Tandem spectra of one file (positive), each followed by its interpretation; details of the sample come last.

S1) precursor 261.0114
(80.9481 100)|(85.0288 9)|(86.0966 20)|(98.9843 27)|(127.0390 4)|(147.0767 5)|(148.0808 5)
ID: Reads as inorganic or metal-containing ion. A better scan would help confirm this. (p = 0.78). Retention 0.8 min.

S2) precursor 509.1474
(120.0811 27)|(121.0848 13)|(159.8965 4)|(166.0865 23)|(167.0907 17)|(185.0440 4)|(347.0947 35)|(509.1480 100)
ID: Neutral losses: C6H10O5 to 347.0947. Formula: undetermined. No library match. Retention 0.9 min.

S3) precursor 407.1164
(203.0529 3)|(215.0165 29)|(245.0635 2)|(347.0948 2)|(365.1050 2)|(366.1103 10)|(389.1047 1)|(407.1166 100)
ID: Tentative composition C14H24NaO12+. (p = 0.80). Retention 0.9 min.
Peak formulas, by exact mass: 203.0529: C6H12NaO6+; 215.0165: C6H8NaO7+; 245.0635: C8H14NaO7+; 347.0948: C12H20NaO10+ loss of C2H4O2; 365.1050: C12H22NaO11+ loss of C2H2O; 389.1047: C14H22NaO11+ loss of H2O; 407.1166: C14H24NaO12+ (precursor)

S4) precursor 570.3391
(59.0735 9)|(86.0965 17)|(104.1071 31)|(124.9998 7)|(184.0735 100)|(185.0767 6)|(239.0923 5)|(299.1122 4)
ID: Formula: undetermined. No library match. Retention 10.7 min.

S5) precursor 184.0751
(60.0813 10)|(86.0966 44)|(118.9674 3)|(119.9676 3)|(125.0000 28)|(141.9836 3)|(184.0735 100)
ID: Formula: undetermined. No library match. Retention 10.9 min.

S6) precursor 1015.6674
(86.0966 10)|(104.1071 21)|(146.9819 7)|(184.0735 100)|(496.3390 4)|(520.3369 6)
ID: Formula: undetermined. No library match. Retention 10.9 min.

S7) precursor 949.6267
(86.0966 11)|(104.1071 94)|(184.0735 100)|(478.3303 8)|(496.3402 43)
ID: Formula: undetermined. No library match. Retention 10.9 min.

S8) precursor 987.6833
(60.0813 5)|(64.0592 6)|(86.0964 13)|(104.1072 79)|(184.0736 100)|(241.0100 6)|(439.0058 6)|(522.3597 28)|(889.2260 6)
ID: Formula: undetermined. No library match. Retention 11.1 min.

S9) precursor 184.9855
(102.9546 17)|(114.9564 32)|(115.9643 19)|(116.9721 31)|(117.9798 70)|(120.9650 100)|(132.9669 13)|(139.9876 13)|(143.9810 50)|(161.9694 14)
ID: Reads as inorganic or metal-containing ion. (p = 0.80). Retention 11.3 min.

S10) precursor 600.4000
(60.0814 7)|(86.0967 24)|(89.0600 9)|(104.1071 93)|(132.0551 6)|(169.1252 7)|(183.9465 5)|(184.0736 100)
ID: Tentatively the lipid LPC 24:4 (C32H58NO7P, [M+H]+). (p = 0.67). Retention 11.5 min.
Peak formulas, by exact mass: 60.0814: C3H10N+; 86.0967: C5H12N+; 104.1071: C5H14NO+; 184.0736: C5H15NO4P+

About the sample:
Acquired on: Q Exactive
Study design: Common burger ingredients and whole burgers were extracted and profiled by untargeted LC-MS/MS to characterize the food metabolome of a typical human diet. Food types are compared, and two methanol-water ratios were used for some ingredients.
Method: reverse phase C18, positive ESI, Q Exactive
Extract: methanol-water 1:1
Material: Mayonnaise
Dataset: Burger ingredients common human diet
